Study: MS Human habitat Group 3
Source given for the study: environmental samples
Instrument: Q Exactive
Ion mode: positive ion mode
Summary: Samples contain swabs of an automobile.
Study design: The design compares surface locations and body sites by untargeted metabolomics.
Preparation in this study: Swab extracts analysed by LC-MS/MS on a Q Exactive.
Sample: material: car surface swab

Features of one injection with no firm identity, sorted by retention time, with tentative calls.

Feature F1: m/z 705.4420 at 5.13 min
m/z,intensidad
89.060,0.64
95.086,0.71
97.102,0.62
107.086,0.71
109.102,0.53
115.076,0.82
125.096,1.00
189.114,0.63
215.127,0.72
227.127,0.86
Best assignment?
Fragments with one fitting formula: 115.076 C6H11O2+, 107.086 C8H11+, 95.086 C7H11+. Formula candidates: C36H65O13+ (95% of fragment height). Top candidate: [M+H]+ of C36H64O13. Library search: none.

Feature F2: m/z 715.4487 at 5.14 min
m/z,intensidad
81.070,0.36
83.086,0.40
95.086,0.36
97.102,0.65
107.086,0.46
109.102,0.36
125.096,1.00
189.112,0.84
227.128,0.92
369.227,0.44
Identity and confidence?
Fragments with one fitting formula: 107.086 C8H11+, 97.102 C7H13+, 83.086 C6H11+. Formula candidates: C34H67O15+ (96% of fragment height). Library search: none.

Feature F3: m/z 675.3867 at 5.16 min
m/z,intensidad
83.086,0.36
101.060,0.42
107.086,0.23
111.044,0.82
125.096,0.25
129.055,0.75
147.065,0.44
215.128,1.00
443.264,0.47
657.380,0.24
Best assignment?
Fragments with one fitting formula: 129.055 C6H9O3+, 111.044 C6H7O2+, 101.060 C5H9O2+. No formula scored well. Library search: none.

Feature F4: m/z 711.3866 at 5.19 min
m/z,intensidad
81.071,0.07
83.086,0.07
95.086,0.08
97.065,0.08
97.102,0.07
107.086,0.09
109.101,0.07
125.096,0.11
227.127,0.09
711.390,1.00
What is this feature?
Fragments with one fitting formula: 107.086 C8H11+, 97.065 C6H9O+, 95.086 C7H11+. No formula scored well. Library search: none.

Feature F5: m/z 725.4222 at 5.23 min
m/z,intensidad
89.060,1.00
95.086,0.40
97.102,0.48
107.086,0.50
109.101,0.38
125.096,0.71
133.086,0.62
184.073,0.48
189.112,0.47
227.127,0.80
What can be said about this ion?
Fragments with one fitting formula: 133.086 C6H13O3+, 107.086 C8H11+, 89.060 C4H9O2+. Formula candidates: C37H61N2O12+ (100% of fragment height). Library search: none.

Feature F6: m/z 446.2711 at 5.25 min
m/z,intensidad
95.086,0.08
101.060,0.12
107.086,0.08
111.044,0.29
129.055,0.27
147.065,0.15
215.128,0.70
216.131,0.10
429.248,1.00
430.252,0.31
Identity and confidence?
Fragments with one fitting formula: 129.055 C6H9O3+, 111.044 C6H7O2+, 101.060 C5H9O2+. No formula scored well. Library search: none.

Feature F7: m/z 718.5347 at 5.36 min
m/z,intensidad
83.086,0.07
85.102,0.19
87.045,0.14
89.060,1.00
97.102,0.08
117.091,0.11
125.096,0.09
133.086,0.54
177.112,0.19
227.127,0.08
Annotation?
Ion C35H76NO13+, likely [M+NH4]+ of C35H72O13; structure open. A better scan would help confirm this.
Candidates for C35H72O13 [M+NH4]+, with the chance of each: CCCCCCCCCCCOCCOCCOCCOCCOCCOCCOCCOCCOCCOCCOCCOCCO (35%); not listed (65%)

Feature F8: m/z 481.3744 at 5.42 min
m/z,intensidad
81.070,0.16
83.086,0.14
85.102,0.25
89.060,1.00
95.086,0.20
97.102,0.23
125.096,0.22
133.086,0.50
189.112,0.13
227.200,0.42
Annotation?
Ion C25H53O8+, likely [M+H]+ of C25H52O8; structure open. Likely class: Organooxygen compounds. A better scan would help confirm this.
Candidates for C25H52O8 [M+H]+, with the chance of each: CCCCCCCCCCCOCCOCCOCCOCCOCCOCCOCCO (30%); not listed (70%)

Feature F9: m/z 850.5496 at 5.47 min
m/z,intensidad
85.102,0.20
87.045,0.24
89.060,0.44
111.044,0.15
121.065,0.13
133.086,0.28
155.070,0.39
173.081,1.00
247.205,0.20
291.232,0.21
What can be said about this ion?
Fragments with one fitting formula: 155.070 C8H11O3+, 133.086 C6H13O3+, 89.060 C4H9O2+. No formula scored well. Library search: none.

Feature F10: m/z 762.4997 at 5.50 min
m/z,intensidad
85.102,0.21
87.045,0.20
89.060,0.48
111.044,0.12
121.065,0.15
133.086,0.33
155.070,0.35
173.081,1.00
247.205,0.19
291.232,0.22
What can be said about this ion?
Tentatively CCCCCCCCCc1ccc(OCCOCCOCCOCCOCCOCCOCCOCCOCCOC(=O)CCCCC(=O)O)cc1 (C39H68O13, [M+NH4]+).
Candidates for C39H68O13 [M+NH4]+, with the chance of each: CCCCCCCCCc1ccc(OCCOCCOCCOCCOCCOCCOCCOCCOCCOC(=O)CCCCC(=O)O)cc1 (53%); not listed (47%)

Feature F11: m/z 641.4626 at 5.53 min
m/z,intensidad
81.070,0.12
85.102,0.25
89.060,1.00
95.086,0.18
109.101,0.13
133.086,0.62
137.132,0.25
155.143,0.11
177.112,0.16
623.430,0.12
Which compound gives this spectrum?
Fragments with one fitting formula: 137.132 C10H17+, 133.086 C6H13O3+, 89.060 C4H9O2+. No formula scored well. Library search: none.

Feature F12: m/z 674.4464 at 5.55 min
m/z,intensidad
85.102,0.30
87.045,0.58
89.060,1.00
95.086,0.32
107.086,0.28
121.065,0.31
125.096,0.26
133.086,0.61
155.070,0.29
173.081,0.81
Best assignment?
Tentative composition C35H64NO11+. This ion alone may not settle the call.

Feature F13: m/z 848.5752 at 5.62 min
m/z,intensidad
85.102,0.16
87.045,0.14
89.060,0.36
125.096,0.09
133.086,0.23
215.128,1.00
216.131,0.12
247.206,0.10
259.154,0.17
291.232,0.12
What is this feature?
Fragments with one fitting formula: 133.086 C6H13O3+, 89.060 C4H9O2+, 85.102 C6H13+. No formula scored well. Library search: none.

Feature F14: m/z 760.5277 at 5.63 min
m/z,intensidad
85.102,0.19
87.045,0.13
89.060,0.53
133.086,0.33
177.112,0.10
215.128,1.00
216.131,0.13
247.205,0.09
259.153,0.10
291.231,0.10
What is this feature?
Fragments with one fitting formula: 133.086 C6H13O3+, 89.060 C4H9O2+, 85.102 C6H13+. No formula scored well. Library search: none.

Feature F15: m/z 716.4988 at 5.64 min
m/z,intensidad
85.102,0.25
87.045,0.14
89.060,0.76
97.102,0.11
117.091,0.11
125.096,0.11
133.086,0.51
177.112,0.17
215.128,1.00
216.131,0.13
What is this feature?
Fragments with one fitting formula: 133.086 C6H13O3+, 89.060 C4H9O2+, 85.102 C6H13+. No formula scored well. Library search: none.
